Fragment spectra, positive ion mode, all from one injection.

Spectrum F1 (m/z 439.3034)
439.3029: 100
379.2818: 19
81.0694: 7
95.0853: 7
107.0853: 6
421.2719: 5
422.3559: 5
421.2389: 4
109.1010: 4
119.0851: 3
Mass differences fit C2H4O2 to 379.2818. Fragments with one fitting formula: 119.0851 C9H11+, 109.1010 C8H13+, 107.0853 C8H11+, 95.0853 C7H11+, 81.0694 C6H9+. Retention 653 s.

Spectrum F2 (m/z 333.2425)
277.2161: 100 [C18H29O2+]
333.2424: 94 [C21H33O3+ precursor]
165.0545: 87 [C9H9O3+]
305.2473: 75 [C20H33O2+]
81.0696: 39 [C6H9+]
95.0853: 33 [C7H11+]
121.1010: 28 [C9H13+]
107.0853: 26 [C8H11+]
135.1165: 26 [C10H15+]
133.1009: 23 [C10H13+]
Ion formula probably C21H33O3+. The call may need more than this one scan. Retention 671 s.

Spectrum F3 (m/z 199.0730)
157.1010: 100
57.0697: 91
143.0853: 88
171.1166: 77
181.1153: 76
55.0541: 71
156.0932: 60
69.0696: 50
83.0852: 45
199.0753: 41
Ion formula probably C6H16O5P+. May be an in-source fragment. Retention 612 s.

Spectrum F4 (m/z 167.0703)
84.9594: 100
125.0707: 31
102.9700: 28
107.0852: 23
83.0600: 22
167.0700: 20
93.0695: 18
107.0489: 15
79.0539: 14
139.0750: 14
Ion formula probably C9H11O3+. Some main peaks are unassigned, so the spectrum may be mixed. Retention 921 s.

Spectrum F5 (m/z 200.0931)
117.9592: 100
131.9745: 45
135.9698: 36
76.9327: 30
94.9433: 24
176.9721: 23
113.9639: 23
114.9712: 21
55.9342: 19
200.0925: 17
Ion formula C10H10N5+; adduct and structure open. A better scan would help confirm this. Some main peaks are unassigned, so the spectrum may be mixed. Retention 840 s.

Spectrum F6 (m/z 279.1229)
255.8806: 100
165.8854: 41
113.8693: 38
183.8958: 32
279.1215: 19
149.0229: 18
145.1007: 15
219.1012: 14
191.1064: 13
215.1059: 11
Ion C15H19O5+, likely [M+H]+ of C15H18O5; structure open. Retention 898 s.

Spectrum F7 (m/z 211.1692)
169.1010: 100
183.1167: 77
57.0334: 77 [C3H5O+]
155.0854: 71
81.0696: 66 [C6H9+]
196.0880: 51
105.0697: 49 [C8H9+]
119.0853: 44
133.1010: 44 [C10H13+]
95.0853: 43 [C7H11+]
Ion C13H23O2+, likely [M+H]+ of C13H22O2; structure open. Retention 540 s.

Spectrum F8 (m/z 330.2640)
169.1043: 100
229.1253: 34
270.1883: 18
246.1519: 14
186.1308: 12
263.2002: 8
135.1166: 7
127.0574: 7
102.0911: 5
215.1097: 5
Ion formula probably C18H36NO4+. Some main peaks are unassigned, so the spectrum may be mixed. Retention 615 s.

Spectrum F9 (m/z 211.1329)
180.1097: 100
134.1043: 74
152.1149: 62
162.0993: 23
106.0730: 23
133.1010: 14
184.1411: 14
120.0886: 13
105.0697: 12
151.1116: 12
Ion C12H19O3+, likely [M+H]+ of C12H18O3; structure open. Some main peaks are unassigned, so the spectrum may be mixed. Retention 438 s.

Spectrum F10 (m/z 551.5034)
551.5023: 100 [C35H67O4+ precursor]
95.0850: 13 [C7H11+]
495.2650: 12
109.1007: 8 [C8H13+]
439.2029: 7
81.0695: 7 [C6H9+]
239.2359: 7 [C16H31O+]
83.0850: 7 [C6H11+]
383.1398: 6
85.1007: 6 [C6H13+]
Ion formula C35H67O4+; adduct and structure open. Retention 736 s.

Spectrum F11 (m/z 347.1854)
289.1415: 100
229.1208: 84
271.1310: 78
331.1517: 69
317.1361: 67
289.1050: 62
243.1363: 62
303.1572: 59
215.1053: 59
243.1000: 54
Ion formula C20H27O5+; adduct and structure open. Retention 454 s.

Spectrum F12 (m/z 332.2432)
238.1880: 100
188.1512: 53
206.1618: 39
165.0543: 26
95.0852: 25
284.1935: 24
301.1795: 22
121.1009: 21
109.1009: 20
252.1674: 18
Ion C17H34NO5+, likely [M+NH4]+ of C17H30O5; structure open. Some main peaks are unassigned, so the spectrum may be mixed. Retention 582 s.

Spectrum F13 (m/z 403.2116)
403.2108: 100 [C23H31O6+ precursor]
371.2216: 31
371.1233: 24
371.1855: 21 [C22H27O5+]
343.1902: 20 [C21H27O4+]
385.2006: 20 [C23H29O5+]
325.1797: 16 [C21H25O3+]
353.1746: 14 [C22H25O4+]
229.1218: 14 [C15H17O2+]
311.1636: 13 [C20H23O3+]
Ion formula C23H31O6+; adduct and structure open. Retention 553 s.

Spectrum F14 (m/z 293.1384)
293.1378: 100 [C16H21O5+ precursor]
261.1483: 94
233.1168: 83 [C14H17O3+]
173.0958: 65 [C12H13O+]
163.0751: 62 [C10H11O2+]
201.0907: 49 [C13H13O2+]
261.1119: 47 [C15H17O4+]
215.1064: 46 [C14H15O2+]
187.1114: 45 [C13H15O+]
159.0802: 42 [C11H11O+]
Ion formula C16H21O5+; adduct and structure open. Retention 450 s.

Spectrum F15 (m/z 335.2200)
335.2200: 100 [C18H32NaO4+ precursor]
307.2266: 22
89.0417: 21
95.0853: 13 [C7H11+]
317.2109: 12
109.1010: 10 [C8H13+]
233.1534: 9 [C15H21O2+]
81.0696: 9 [C6H9+]
119.0853: 9 [C9H11+]
317.2472: 9
Ion C18H32NaO4+, likely [M+Na]+ of C18H32O4; structure open. Another ion of the same compound would help confirm this. Retention 622 s.

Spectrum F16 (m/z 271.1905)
271.1900: 100 [C15H27O4+ precursor]
189.1634: 69 [C14H21+]
133.1008: 67 [C10H13+]
235.1688: 60 [C15H23O2+]
93.0695: 44 [C7H9+]
95.0851: 43 [C7H11+]
119.0851: 41 [C9H11+]
207.1740: 40 [C14H23O+]
81.0695: 38 [C6H9+]
121.1008: 33 [C9H13+]
Ion C15H27O4+, likely [M+H]+ of C15H26O4; structure open. Class: Fatty Acyls. Retention 595 s.

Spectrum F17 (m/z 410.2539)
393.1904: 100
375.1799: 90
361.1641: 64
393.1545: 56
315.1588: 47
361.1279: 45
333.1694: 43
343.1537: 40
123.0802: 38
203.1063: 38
Ion formula C22H36NO6+; adduct and structure open. Another ion of the same compound would help confirm this. Some main peaks are unassigned, so the spectrum may be mixed. Retention 490 s.

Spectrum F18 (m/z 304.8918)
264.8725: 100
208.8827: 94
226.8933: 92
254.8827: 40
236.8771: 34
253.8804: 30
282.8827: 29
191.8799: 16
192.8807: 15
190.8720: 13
Reads as inorganic or metal-containing ion. Retention 859 s.

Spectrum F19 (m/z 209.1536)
95.0489: 100 [C6H7O+]
166.0775: 69
149.0959: 61 [C10H13O+]
107.0854: 37 [C8H11+]
209.1534: 35 [C13H21O2+ precursor]
181.1010: 35
93.0697: 35 [C7H9+]
121.1010: 29 [C9H13+]
135.0803: 29 [C9H11O+]
109.0646: 29 [C7H9O+]
Ion C13H21O2+, likely [M+H]+ of C13H20O2; structure open. Retention 491 s.

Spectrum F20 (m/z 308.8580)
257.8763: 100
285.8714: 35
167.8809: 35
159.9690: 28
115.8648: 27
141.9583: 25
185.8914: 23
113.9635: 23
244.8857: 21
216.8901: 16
Reads as inorganic or metal-containing ion. Retention 854 s.

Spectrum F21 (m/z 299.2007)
57.0697: 100 [C4H9+]
199.0727: 85
299.2003: 56 [C20H27O2+ precursor]
101.0958: 42 [C6H13O+]
83.0852: 39 [C6H11+]
239.1428: 18 [C17H19O+]
98.9839: 17
143.0101: 16
73.0645: 15 [C4H9O+]
69.0697: 12 [C5H9+]
Ion C20H27O2+, likely [M+H]+ of C20H26O2; structure open. Retention 612 s.

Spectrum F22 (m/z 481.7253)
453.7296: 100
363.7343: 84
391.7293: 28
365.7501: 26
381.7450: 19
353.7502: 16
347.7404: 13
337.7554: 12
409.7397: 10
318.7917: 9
Reads as inorganic or metal-containing ion. Retention 848 s.

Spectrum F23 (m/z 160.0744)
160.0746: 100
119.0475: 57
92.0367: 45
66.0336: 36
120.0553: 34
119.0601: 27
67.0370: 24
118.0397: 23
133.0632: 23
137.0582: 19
Mass differences fit HCN to 133.0632. Fragments with one fitting formula: 120.0553 C6H6N3+, 119.0601 C7H7N2+, 118.0397 C6H4N3+, 66.0336 C4H4N+. Retention 702 s.

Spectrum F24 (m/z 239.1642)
139.1116: 100 [C9H15O+]
209.1171: 66 [C12H17O3+]
163.1116: 54 [C11H15O+]
191.1065: 52 [C12H15O2+]
167.1066: 48 [C10H15O2+]
227.1275: 40
125.0596: 37 [C7H9O2+]
97.0646: 33 [C6H9O+]
145.1011: 30 [C11H13+]
121.1010: 29 [C9H13+]
Ion formula probably C14H23O3+. Retention 508 s.

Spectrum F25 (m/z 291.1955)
291.1950: 100 [C18H27O3+ precursor]
121.1008: 78 [C9H13+]
165.0907: 70 [C10H13O2+]
107.0852: 68 [C8H11+]
95.0851: 59 [C7H11+]
93.0695: 57 [C7H9+]
135.1165: 50 [C10H15+]
81.0695: 48 [C6H9+]
109.1009: 36 [C8H13+]
67.0539: 35 [C5H7+]
Ion formula C18H27O3+; adduct and structure open. A better scan would help confirm this. Retention 641 s.

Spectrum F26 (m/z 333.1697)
333.1672: 100 [C19H25O5+ precursor]
273.1468: 53
213.1261: 41 [C15H17O+]
301.1416: 40
241.1208: 37 [C16H17O2+]
255.1364: 35
315.1936: 32
185.1314: 32 [C14H17+]
273.1105: 28
259.1314: 28 [C16H19O3+]
Ion formula C19H25O5+; adduct and structure open. Retention 543 s.

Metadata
Mass spectrometer: Orbitrap Fusion Lumos
Study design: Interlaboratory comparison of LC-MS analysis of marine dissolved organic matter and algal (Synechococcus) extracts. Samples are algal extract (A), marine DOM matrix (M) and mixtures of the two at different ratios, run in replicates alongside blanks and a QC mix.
Sample metadata: method: positive mode, MS2, Orbitrap Fusion Lumos; material: marine dissolved organic matter
Dataset: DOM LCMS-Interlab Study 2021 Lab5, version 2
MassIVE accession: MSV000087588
